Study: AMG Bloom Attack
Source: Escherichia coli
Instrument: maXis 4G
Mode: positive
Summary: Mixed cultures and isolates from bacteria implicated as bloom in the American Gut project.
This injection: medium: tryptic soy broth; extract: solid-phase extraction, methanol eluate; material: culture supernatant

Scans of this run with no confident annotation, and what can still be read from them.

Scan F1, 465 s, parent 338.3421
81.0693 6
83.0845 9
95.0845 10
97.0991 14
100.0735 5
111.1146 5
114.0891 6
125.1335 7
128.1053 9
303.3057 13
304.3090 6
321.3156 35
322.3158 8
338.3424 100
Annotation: Peaks explained: 321.3156 C22H41O+, 97.0991 C7H13+, 95.0845 C7H11+. Likely the lipid FA 22:1 amide (C22H43NO, [M+H]+). Estimated probability 0.77.

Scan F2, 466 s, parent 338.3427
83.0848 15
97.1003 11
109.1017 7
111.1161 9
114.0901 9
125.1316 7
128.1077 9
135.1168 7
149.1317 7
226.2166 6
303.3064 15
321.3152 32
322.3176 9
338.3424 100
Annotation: Assigned ions: 321.3152 C22H41O+, 135.1168 C10H15+, 114.0901 C6H12NO+, 111.1161 C8H15+, 97.1003 C7H13+, 83.0848 C6H11+. A weak lead: FA 22:1 amide, C22H43NO, [M+H]+. Estimated probability 0.53.

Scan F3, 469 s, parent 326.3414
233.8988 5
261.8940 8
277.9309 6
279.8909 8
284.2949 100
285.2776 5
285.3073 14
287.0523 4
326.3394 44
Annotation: Best ion formula, uncertain: C21H44NO+. Estimated probability 0.59.

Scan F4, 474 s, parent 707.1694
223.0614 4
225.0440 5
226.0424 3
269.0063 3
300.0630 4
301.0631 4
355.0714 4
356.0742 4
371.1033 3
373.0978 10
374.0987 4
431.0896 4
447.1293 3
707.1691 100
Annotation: Unknown.

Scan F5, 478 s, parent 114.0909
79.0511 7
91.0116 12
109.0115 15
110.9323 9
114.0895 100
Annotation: Best ion formula, uncertain: C6H12NO+. This scan alone may not settle the call.

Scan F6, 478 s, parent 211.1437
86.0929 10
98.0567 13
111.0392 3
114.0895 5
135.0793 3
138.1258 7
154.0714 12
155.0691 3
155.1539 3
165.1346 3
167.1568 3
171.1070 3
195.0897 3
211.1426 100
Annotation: Main product ions: 155.1539 C9H19N2+, 138.1258 C9H16N+, 135.0793 C9H11O+, 114.0895 C6H12NO+. Composition C11H19N2O2+; not identified further.

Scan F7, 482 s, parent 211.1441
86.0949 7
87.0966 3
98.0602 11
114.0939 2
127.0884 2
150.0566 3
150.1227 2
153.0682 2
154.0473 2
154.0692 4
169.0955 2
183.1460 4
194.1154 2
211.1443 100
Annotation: Fragment formulas: 194.1154 C11H16NO2+, 183.1460 C10H19N2O+, 98.0602 C5H8NO+, 86.0949 C5H12N+. Likely formula C11H18N2O2 ([M+H]+, ion C11H19N2O2+). Estimated probability 0.87.
Candidates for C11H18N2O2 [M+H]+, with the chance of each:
  0.39 Cyclo(proline-leucine), CC(C)CC1NC(=O)C2CCCN2C1=O
  0.06 CCCCC1NC(=O)C2CCCN2C1=O
  0.55 not listed

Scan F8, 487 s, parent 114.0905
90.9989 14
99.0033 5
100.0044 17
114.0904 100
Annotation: Best ion formula, uncertain: C6H12NO+. This scan alone may not settle the call.

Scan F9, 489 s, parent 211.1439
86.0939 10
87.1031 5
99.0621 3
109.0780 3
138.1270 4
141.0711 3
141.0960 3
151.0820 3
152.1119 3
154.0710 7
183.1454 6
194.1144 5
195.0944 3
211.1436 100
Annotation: Main product ions: 194.1144 C11H16NO2+, 138.1270 C9H16N+. Likely formula C11H18N2O2 ([M+H]+, ion C11H19N2O2+).

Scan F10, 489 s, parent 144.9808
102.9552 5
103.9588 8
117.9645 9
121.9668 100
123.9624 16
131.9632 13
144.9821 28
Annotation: Probably not a sample metabolite as such: iron adduct ion, FeC3H7NO2+. This scan alone may not settle the call. Estimated probability 0.93.

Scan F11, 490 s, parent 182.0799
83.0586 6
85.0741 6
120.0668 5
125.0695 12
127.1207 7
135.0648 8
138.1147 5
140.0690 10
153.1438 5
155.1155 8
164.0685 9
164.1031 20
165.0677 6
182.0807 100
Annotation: Best ion formula, uncertain: C9H12NO3+. This scan alone may not settle the call.

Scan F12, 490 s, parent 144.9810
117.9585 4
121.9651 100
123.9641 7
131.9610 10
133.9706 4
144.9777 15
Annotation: Reads as inorganic or metal-containing ion. Estimated probability 0.80.

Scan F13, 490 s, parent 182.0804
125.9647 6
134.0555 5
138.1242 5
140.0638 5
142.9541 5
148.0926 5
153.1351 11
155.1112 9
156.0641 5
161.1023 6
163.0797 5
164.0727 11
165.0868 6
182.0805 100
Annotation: Composition C9H12NO3+; not identified further. This scan alone may not settle the call.

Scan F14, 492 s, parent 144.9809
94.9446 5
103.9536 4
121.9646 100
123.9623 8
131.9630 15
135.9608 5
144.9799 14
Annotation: Reads as inorganic or metal-containing ion. Estimated probability 0.80.

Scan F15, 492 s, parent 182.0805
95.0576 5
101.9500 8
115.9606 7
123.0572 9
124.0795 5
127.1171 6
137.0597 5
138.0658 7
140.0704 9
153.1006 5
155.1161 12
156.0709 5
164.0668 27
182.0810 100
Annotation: Composition C9H12NO3+; not identified further. This scan alone may not settle the call.

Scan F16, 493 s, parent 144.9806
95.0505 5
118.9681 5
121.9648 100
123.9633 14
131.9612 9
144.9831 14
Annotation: Best ion formula, uncertain: C2H7ClO3P+. This scan alone may not settle the call. Much of the strong signal is not assigned to this ion.

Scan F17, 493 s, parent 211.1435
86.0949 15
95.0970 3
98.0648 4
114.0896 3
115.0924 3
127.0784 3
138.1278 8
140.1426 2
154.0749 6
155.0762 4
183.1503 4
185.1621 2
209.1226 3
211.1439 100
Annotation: Assigned ions: 140.1426 C9H18N+, 138.1278 C9H16N+, 114.0896 C6H12NO+, 86.0949 C5H12N+. [M+H]+ of C11H18N2O2; a weak lead is Cyclo(proline-leucine), CC(C)CC1NC(=O)C2CCCN2C1=O or something close to it. Estimated probability 0.60.
Candidates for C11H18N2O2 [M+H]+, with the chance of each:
  0.39 Cyclo(proline-leucine), CC(C)CC1NC(=O)C2CCCN2C1=O
  0.05 CCCCC1NC(=O)C2CCCN2C1=O
  0.56 not listed

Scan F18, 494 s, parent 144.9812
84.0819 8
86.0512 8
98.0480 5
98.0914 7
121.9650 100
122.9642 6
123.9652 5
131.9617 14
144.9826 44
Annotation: Reads as inorganic or metal-containing ion. Estimated probability 0.80.

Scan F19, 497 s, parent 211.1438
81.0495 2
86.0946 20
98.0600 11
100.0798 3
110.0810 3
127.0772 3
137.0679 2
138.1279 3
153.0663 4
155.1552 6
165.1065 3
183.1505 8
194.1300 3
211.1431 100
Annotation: Main product ions: 153.0663 C7H9N2O2+, 138.1279 C9H16N+, 98.0600 C5H8NO+, 86.0946 C5H12N+. Composition C11H19N2O2+; not identified further.

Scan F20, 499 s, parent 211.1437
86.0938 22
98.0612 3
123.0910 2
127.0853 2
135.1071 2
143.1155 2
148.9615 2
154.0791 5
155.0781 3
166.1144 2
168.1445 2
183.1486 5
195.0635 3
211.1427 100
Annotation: Composition C11H19N2O2+; not identified further. This scan alone may not settle the call.

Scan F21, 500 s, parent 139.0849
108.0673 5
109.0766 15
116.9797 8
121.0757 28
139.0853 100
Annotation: Fragments: 121.0757 C7H9N2+, 109.0766 C6H9N2+. Likely formula C7H10N2O ([M+H]+, ion C7H11N2O+). Estimated probability 0.84.

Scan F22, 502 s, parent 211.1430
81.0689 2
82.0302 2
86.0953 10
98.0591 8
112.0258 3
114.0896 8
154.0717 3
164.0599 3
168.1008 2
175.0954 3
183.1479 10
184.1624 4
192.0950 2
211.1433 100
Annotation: Main product ions: 183.1479 C10H19N2O+, 168.1008 C9H14NO2+, 114.0896 C6H12NO+, 98.0591 C5H8NO+, 86.0953 C5H12N+, 81.0689 C6H9+. [M+H]+ of C11H18N2O2; a weak lead is Cyclo(proline-leucine), CC(C)CC1NC(=O)C2CCCN2C1=O or something close to it. Likely class: Carboxylic acids and derivatives. Estimated probability 0.60.
Candidates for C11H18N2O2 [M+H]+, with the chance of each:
  0.39 Cyclo(proline-leucine), CC(C)CC1NC(=O)C2CCCN2C1=O
  0.10 CCCCC1NC(=O)C2CCCN2C1=O
  0.51 not listed

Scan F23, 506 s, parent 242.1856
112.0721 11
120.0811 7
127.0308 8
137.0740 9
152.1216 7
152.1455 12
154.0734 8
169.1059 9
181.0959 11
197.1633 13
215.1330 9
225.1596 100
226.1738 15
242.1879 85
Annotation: Formula candidates: C12H24N3O2+ (score 0.91, explains 45%). The first would be C12H23N3O2 as [M+H]+. Under C12H24N3O2+: fragments: 225.1596 C12H21N2O2+, 197.1633 C11H21N2O+, 120.0811 C8H10N+. Neutral losses: CH3NO to 197.1633.

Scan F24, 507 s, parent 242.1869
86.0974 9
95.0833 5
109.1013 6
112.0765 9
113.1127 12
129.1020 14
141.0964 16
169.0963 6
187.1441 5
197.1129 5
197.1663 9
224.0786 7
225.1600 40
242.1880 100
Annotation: Neutral losses: NH3 to 225.1600. By mass alone: 109.1013 C8H13+, 86.0974 C5H12N+. Often a marker: 86.0974 (leucine or isoleucine immonium); isomers are possible.

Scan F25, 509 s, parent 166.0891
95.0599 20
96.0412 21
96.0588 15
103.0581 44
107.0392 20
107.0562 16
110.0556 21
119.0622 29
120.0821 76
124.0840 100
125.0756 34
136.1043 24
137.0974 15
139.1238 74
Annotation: Neutral losses: CH2O2 to 120.0821.

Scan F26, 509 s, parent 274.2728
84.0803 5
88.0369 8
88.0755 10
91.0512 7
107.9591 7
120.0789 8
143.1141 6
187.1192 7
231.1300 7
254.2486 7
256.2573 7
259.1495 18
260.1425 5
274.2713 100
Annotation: Composition C16H36NO2+; not identified further. This scan alone may not settle the call.

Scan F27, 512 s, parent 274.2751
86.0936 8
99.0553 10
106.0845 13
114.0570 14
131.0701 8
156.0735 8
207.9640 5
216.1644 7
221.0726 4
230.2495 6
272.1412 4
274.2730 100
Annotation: Best ion formula, uncertain: C16H36NO2+. This scan alone may not settle the call.

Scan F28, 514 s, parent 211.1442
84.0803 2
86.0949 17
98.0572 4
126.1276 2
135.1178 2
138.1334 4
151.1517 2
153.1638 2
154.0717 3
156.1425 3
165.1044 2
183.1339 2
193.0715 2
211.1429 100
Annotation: Fragments: 126.1276 C8H16N+, 86.0949 C5H12N+, 84.0803 C5H10N+. Best ion formula, uncertain: C11H19N2O2+.

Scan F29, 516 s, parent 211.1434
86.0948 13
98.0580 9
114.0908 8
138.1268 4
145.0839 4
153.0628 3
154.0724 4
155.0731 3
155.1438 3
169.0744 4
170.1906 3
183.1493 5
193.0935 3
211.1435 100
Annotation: Fragment formulas: 183.1493 C10H19N2O+, 114.0908 C6H12NO+, 98.0580 C5H8NO+, 86.0948 C5H12N+. [M+H]+ of C11H18N2O2; a weak lead is Cyclo(proline-leucine), CC(C)CC1NC(=O)C2CCCN2C1=O or something close to it. Estimated probability 0.60.
Candidates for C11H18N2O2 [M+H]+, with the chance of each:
  0.39 Cyclo(proline-leucine), CC(C)CC1NC(=O)C2CCCN2C1=O
  0.04 CCCCC1NC(=O)C2CCCN2C1=O
  0.57 not listed
